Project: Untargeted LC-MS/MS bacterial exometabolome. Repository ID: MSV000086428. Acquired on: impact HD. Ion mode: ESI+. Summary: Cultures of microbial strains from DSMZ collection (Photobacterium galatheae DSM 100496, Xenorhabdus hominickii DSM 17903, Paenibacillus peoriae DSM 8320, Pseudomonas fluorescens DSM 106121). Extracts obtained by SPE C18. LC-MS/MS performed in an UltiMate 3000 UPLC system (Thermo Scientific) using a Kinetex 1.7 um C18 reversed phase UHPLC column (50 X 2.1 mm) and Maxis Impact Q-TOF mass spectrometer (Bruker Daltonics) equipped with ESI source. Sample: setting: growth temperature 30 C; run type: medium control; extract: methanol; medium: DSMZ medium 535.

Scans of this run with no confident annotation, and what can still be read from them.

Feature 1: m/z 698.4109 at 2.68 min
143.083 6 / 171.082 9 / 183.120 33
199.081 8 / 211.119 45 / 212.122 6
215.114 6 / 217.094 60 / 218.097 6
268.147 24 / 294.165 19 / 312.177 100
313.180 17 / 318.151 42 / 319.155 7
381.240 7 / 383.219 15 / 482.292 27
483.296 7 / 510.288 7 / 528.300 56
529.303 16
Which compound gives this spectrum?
Candidate ion formulas, none certain: C40H60NO7S+, score 0.12.

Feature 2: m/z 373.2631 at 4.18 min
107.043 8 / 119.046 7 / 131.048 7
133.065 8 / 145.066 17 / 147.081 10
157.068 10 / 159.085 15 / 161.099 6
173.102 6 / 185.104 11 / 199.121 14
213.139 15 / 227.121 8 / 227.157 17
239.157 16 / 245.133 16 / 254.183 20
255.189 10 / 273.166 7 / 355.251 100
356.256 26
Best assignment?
Mass differences fit H2O to 355.251. Fragments with one fitting formula: 173.102 C6H13N4O2+.

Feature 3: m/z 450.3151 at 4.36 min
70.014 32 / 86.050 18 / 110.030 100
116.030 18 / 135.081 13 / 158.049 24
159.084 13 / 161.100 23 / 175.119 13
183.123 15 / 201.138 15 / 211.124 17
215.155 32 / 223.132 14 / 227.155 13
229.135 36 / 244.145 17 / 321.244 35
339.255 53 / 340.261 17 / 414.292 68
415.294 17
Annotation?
Mass differences fit 2 H2O to 414.292. Fragments with one fitting formula: 135.081 C9H11O+.

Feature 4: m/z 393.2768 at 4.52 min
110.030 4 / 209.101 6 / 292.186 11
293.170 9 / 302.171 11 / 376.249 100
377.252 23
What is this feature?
Mass differences fit NH3 to 376.249. Candidate ion formulas, none certain: C19H41N2O4S+, score 0.16.

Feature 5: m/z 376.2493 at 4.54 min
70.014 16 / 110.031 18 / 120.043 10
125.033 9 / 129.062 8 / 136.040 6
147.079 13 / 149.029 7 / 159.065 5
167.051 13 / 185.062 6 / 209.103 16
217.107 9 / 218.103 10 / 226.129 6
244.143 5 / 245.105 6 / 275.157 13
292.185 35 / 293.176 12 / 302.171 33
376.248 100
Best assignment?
Tentative composition C22H34NO4+.

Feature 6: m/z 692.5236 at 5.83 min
109.058 11 / 111.076 7 / 125.098 7
137.097 12 "C9H13O+" / 223.130 5 / 228.958 10
229.133 15 / 251.128 8 "C14H19O4+" / 299.238 6 "C21H31O+"
439.282 9 "C21H44O7P+" / 461.280 8 / 523.472 30 "C33H63O4+"
524.469 5 "C32H62NO4+" / 537.484 100 / 538.491 42
539.493 13 / 548.468 7 "C34H62NO4+" / 549.483 39
550.490 17 / 551.500 11 "C35H67O4+" / 552.512 6
689.460 7
Annotation?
C37H75NO8P+; most likely C37H74NO8P as [M+H]+. No structure assigned. Likely class: Glycerophospholipids. Estimated probability 0.89.
Possible structures for C37H74NO8P [M+H]+ (probability): 0.09 CCCCCCCCCCCCCCCC(=O)OCC(COP(=O)(O)OCCNC)OC(=O)CCCCCCCCCCCCCC; 0.06 CCCCCCCCCCCCCCCC(=O)OC(COC(=O)CCCCCCCCCCCCCC)COP(=O)(O)OCCNC; 0.85 something else

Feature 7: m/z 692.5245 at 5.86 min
81.022 6 / 95.042 9 / 109.060 4
123.078 4 / 183.119 4 / 184.045 4
223.129 10 / 228.960 15 / 229.133 16
251.134 6 / 299.247 6 / 439.285 8 "C21H44O7P+"
523.473 15 "C33H63O4+" / 524.474 9 / 537.486 100 "C34H65O4+"
538.492 32 / 539.496 7 / 548.472 13
549.482 34 / 550.490 8 / 551.494 8
689.445 6
Annotation?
C37H75NO8P+; most likely C37H74NO8P as [M+H]+. No structure assigned. Likely class: Glycerophospholipids. Estimated probability 0.89.
Possible structures for C37H74NO8P [M+H]+ (probability): 0.09 CCCCCCCCCCCCCCCC(=O)OCC(COP(=O)(O)OCCNC)OC(=O)CCCCCCCCCCCCCC; 0.06 CCCCCCCCCCCCCCCC(=O)OC(COC(=O)CCCCCCCCCCCCCC)COP(=O)(O)OCCNC; 0.85 something else

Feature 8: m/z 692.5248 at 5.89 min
85.053 5 / 97.056 8 / 109.061 6
184.042 6 / 186.968 7 / 217.056 4
225.201 4 / 228.961 10 / 229.131 11
251.134 6 / 299.240 4 / 519.260 5
523.466 33 / 524.474 7 / 537.483 100
538.490 49 / 539.485 9 / 548.463 8
549.486 30 "C35H65O4+" / 550.492 10 / 551.493 9
689.431 5
What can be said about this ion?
C37H75NO8P+; most likely C37H74NO8P as [M+H]+. No structure assigned. Likely class: Glycerophospholipids. Estimated probability 0.90.
Possible structures for C37H74NO8P [M+H]+ (probability): 0.09 CCCCCCCCCCCCCCCC(=O)OCC(COP(=O)(O)OCCNC)OC(=O)CCCCCCCCCCCCCC; 0.06 CCCCCCCCCCCCCCCC(=O)OC(COC(=O)CCCCCCCCCCCCCC)COP(=O)(O)OCCNC; 0.85 something else
